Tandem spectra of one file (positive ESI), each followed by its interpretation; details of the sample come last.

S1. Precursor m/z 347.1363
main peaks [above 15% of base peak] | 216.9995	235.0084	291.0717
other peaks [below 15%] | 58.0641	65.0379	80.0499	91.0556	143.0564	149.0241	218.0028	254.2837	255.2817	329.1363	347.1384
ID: Tentative formulas, best first: C15H23O9+ 0.16. RT = 15.8 min

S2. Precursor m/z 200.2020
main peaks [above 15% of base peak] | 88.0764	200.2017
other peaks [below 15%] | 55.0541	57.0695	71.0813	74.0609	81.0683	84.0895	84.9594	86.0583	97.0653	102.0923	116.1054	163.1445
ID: [M+H]+ of C12H25NO; probably Dodecanamide, CCCCCCCCCCCC(N)=O or a near isomer. Likely class: Fatty Acyls. Confidence 0.72. RT = 15.9 min.
Assigned peaks: 200.2017 precursor; 102.0923 C5H12NO+ (loss of C7H14); 97.0653 C6H9O+; 88.0764 C4H10NO+; 74.0609 C3H8NO+; 57.0695 C4H9+; 55.0541 C4H7+
Candidates for C12H25NO [M+H]+, with the chance of each: Dodecanamide, CCCCCCCCCCCC(N)=O 0.72; not listed 0.28

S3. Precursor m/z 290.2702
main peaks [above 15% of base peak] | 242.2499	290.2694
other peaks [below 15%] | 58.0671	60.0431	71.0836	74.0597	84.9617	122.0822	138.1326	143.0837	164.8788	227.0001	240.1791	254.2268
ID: Ion formula probably C16H36NO3+. RT = 15.9 min

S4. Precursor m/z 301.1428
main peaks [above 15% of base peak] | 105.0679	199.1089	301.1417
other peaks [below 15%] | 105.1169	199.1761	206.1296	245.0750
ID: Ion formula probably C16H22NaO4+. Confidence 0.83. RT = 16.0 min.
Assigned peaks: 301.1417 precursor; 206.1296 C13H18O2+•; 199.1089 C12H16NaO+
Candidates for C16H22O4 [M+Na]+, with the chance of each: 1-O-ethyl 6-O-(2-phenylethyl) hexanedioate, CCOC(=O)CCCCC(=O)OCCc1ccccc1 0.04; CCC(=O)OCCCCC(=O)OCCc1ccccc1 (in silico) 0.04; Oxalic acid, isohexyl 2-phenylethyl ester, CC(C)CCCOC(=O)C(=O)OCCc1ccccc1 0.03; not listed 0.89

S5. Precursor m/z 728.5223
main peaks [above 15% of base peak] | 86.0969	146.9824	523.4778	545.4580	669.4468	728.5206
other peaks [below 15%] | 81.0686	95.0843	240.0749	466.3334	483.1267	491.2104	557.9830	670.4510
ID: C38H76NNaO8P+; most likely C38H76NO8P as [M+Na]+. No structure assigned. Likely class: Glycerophospholipids. Confidence 0.72. RT = 16.0 min.
Assigned peaks: 728.5206 precursor; 669.4468 C35H67NaO8P+ (loss of C3H9N); 523.4778 C36H61NO+•; 146.9824 C2H5NaO4P+; 86.0969 C5H12N+

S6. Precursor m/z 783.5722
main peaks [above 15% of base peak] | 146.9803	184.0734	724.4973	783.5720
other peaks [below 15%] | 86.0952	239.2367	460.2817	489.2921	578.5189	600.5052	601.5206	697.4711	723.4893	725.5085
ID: The ion is C42H82NNaO8P+. Likely class: Glycerophospholipids. What was isolated is the M+1 isotope of that ion. Confidence 0.93. RT = 16.0 min

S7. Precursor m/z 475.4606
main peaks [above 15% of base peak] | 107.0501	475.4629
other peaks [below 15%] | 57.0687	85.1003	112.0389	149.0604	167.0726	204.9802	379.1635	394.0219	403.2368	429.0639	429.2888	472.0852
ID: Ion formula probably C29H60N2NaO+. Another ion of the same compound would help confirm this. RT = 16.0 min

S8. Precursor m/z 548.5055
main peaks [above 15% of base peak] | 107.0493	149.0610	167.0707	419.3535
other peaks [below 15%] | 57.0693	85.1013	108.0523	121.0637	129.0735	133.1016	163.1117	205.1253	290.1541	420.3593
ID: Tentatively Irganox 1076, CCCCCCCCCCCCCCCCCCOC(=O)CCc1cc(C(C)(C)C)c(O)c(C(C)(C)C)c1 or a related isomer (C35H62O3, [M+NH4]+). Likely class: Fatty Acyls. Confidence 0.65. RT = 16.1 min.
Assigned peaks: 419.3535 C27H47O3+; 167.0707 C9H11O3+; 163.1117 C11H15O+; 149.0610 C9H9O2+; 107.0493 C7H7O+; 85.1013 C6H13+; 57.0693 C4H9+
Candidates for C35H62O3 [M+NH4]+, with the chance of each: Irganox 1076, CCCCCCCCCCCCCCCCCCOC(=O)CCc1cc(C(C)(C)C)c(O)c(C(C)(C)C)c1 0.65; not listed 0.35

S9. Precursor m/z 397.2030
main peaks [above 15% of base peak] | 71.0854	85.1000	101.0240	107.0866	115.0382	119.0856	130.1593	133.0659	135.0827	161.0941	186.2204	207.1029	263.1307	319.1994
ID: Ion formula probably C24H29O5+. RT = 16.2 min

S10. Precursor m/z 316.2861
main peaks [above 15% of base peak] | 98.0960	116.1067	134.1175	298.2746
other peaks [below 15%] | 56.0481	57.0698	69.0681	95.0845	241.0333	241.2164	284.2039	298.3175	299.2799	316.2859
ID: [M+H]+ of C18H37NO3; probably N,N-bis(2-hydroxypropyl)dodecanamide, CCCCCCCCCCCC(=O)N(CC(C)O)CC(C)O or a near isomer. Likely class: Fatty Acyls. Confidence 0.75. RT = 16.2 min.
Assigned peaks: 316.2859 precursor; 298.2746 C18H36NO2+ (loss of H2O); 241.2164 C15H29O2+ (loss of C3H9NO); 134.1175 C6H16NO2+; 116.1067 C6H14NO+; 98.0960 C6H12N+; 57.0698 C4H9+
Candidates for C18H37NO3 [M+H]+, with the chance of each: N,N-bis(2-hydroxypropyl)dodecanamide, CCCCCCCCCCCC(=O)N(CC(C)O)CC(C)O 0.75; not listed 0.25

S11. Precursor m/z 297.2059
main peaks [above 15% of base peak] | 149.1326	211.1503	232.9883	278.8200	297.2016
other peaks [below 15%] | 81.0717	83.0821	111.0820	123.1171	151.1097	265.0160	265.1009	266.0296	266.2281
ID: Not annotated. RT = 16.3 min

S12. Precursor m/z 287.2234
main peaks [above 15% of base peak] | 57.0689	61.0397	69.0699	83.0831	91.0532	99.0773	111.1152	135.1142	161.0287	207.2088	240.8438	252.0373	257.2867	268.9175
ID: The ion is C16H31O4+. This scan alone may not settle the call. Some main peaks are unassigned, so the spectrum may be mixed. RT = 16.4 min

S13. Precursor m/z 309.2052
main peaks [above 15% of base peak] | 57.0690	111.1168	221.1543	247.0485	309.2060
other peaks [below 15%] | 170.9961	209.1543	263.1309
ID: [M+Na]+ of C16H30O4; best candidate, uncertain: 2,2,4-Trimethyl-1,3-pentadienol diisobutyrate, CC(C)C(=O)OCC(C)(C)C(OC(=O)C(C)C)C(C)C. Likely class: Carboxylic acids and derivatives. Confidence 0.61. RT = 16.4 min.
Assigned peaks: 309.2060 precursor; 221.1543 C14H21O2+ (loss of C2H9NaO2); 209.1543 C13H21O2+; 111.1168 C8H15+
Candidates for C16H30O4 [M+Na]+, with the chance of each: 2,2,4-Trimethyl-1,3-pentadienol diisobutyrate, CC(C)C(=O)OCC(C)(C)C(OC(=O)C(C)C)C(C)C 0.61; 2,4,4-trimethylpentane-1,3-diyl bis(2-methylpropanoate), CC(C)C(=O)OCC(C)C(OC(=O)C(C)C)C(C)(C)C 0.04; not listed 0.35

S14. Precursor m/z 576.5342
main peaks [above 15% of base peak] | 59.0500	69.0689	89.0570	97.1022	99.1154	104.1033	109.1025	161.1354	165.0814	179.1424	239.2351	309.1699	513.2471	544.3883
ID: No confident match or formula. RT = 16.4 min

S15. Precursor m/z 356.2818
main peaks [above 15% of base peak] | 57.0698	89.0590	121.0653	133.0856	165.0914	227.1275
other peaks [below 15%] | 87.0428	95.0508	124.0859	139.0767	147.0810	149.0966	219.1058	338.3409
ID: Likely CC(C)(C)CC(C)(C)c1ccc(OCCOCCOCCO)cc1 (C20H34O4, [M+NH4]+). Likely class: Benzene and substituted derivatives. Confidence 0.71. RT = 16.4 min.
Assigned peaks: 227.1275 C12H19O4+ (piece *c1ccc(OCCOCCOCCO)cc1); 165.0914 C10H13O2+; 149.0966 C10H13O+; 147.0810 C10H11O+; 121.0653 C8H9O+; 57.0698 C4H9+ (piece *C(C)(C)C)
Candidates for C20H34O4 [M+NH4]+, with the chance of each: CC(C)(C)CC(C)(C)c1ccc(OCCOCCOCCO)cc1 0.71; not listed 0.29

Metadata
Organism: Mus musculus
Acquired on: 6545 Q-TOF LC/MS
Study design: Bronchoalveolar lavage fluid from mice with or without induced acute respiratory distress syndrome (ARDS) was profiled by untargeted LC-MS/MS. ARDS mice received sham, LPS, or engineered extracellular vesicles (IL4 or IL10) treatments, compared with healthy controls.
Extract: chloroform-methanol-water (1:3:1)
Latitude and longitude as deposited: 40.00 N, 83.02 W
Material: bronchoalveolar lavage fluid
Treatment: ARDS, LPS
Health: ARDS
Study: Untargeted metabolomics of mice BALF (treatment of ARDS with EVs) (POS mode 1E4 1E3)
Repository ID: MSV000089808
